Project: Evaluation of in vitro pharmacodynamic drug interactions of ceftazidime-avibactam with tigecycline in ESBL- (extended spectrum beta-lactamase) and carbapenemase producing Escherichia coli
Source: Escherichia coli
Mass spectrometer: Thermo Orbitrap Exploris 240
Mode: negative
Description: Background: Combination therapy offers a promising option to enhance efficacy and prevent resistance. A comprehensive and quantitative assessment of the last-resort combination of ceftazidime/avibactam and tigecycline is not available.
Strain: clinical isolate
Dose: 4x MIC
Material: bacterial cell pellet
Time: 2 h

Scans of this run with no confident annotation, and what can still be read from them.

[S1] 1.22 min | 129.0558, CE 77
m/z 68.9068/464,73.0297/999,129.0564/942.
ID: Likely formula C6H10O3 ([M-H]-, ion C6H9O3-). This scan alone may not settle the call. Confidence 0.73.
Peak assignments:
- 129.0564 = C6H9O3- (precursor)
- 73.0297 = C3H5O2- loss of C3H4O
Candidates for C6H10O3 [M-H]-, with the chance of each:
- 2,3-dihydroxy-4-methylcyclopentan-1-one, CC1CC(=O)C(O)C1O 0.06
- 4-hydroxy-2,4-dimethyloxolan-3-one, CC1OCC(C)(O)C1=O 0.03
- Propionic anhydride, CCC(=O)OC(=O)CC 0.03
- other 0.88

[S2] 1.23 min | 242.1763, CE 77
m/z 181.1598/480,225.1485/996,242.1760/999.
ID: Ion formula C13H24NO3-; adduct and structure open. This scan alone may not settle the call.

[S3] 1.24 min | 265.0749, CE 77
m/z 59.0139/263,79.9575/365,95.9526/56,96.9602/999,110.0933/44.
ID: Tentative composition C10H17O6S-. Confidence 0.72.
Peak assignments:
- 96.9602 = HO4S- loss of C10H16O2
- 59.0139 = C2H3O2-

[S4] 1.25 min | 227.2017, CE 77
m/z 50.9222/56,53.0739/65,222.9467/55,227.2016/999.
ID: Ion formula C14H27O2-; adduct and structure open. Possibly formed in the source.

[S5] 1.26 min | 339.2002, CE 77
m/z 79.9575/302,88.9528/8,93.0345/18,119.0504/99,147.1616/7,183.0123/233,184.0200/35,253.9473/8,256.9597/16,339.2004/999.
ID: Reads as calcium adduct ion (CaC13H35N2O3S-). Confidence 0.50.

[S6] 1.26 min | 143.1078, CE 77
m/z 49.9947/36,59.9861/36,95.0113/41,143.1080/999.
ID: Ion formula C8H15O2-; adduct and structure open.

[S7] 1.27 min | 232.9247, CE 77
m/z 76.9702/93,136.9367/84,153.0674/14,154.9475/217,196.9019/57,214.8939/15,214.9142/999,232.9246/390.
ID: Reads as inorganic or metal-containing ion. Confidence 0.80.

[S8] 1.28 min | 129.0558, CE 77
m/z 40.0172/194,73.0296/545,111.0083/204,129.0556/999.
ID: Likely formula C6H10O3 ([M-H]-, ion C6H9O3-). Confidence 0.78.
Peak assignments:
- 129.0556 = C6H9O3- (precursor)
- 73.0296 = C3H5O2- loss of C3H4O
Candidates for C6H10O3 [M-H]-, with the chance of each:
- 2,3-dihydroxy-4-methylcyclopentan-1-one, CC1CC(=O)C(O)C1O 0.06
- 4-hydroxy-2,4-dimethyloxolan-3-one, CC1OCC(C)(O)C1=O 0.04
- Propionic anhydride, CCC(=O)OC(=O)CC 0.03
- other 0.87

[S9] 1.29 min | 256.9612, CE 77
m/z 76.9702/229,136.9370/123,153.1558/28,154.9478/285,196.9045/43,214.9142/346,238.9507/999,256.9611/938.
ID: Reads as inorganic or metal-containing ion. Confidence 0.80.

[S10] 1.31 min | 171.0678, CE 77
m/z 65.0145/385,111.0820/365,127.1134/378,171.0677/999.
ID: Tentative composition C9H7N4-. This scan alone may not settle the call. The spectrum may be mixed.

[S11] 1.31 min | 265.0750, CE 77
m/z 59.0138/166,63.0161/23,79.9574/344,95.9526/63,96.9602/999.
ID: Tentative composition C10H17O6S-. Confidence 0.72. The spectrum may be mixed.
Peak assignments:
- 96.9602 = HO4S- loss of C10H16O2
- 59.0138 = C2H3O2-

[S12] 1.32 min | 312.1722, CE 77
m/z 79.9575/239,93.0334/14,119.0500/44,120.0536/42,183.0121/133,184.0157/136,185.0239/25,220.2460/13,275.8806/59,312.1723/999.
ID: Likely formula C17H28O3S ([M-H]-, ion C17H27O3S-). What was isolated is the M+1 isotope of that ion. Confidence 0.93.

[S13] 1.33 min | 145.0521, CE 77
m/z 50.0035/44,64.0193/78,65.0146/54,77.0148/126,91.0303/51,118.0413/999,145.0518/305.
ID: Likely formula C7H6N4 ([M-H]-, ion C7H5N4-). This scan alone may not settle the call. Confidence 0.92.
Peak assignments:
- 145.0518 = C7H5N4- (precursor)
- 118.0413 = C6H4N3- loss of HCN
- 91.0303 = C5H3N2- loss of C2H2N2
- 77.0148 = C4HN2- loss of C3H4N2
- 65.0146 = C3HN2- loss of C4H4N2
- 64.0193 = C4H2N- loss of C3H3N3
- 50.0035 = C3N- loss of C4H5N3

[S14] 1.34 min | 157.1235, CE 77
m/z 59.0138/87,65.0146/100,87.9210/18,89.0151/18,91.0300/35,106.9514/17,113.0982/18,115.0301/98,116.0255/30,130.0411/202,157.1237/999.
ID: Likely formula C9H18O2 ([M-H]-, ion C9H17O2-).

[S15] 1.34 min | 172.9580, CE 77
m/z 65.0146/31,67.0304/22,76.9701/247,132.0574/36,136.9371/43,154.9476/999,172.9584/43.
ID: Tentative composition C2H5O5S2-. This scan alone may not settle the call. Confidence 0.75.
Peak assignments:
- 172.9584 = C2H5O5S2- (precursor)
- 154.9476 = C2H3O4S2- loss of H2O
- 136.9371 = C2HO3S2- loss of 2 H2O
- 76.9701 = CHO2S- loss of CH4O3S
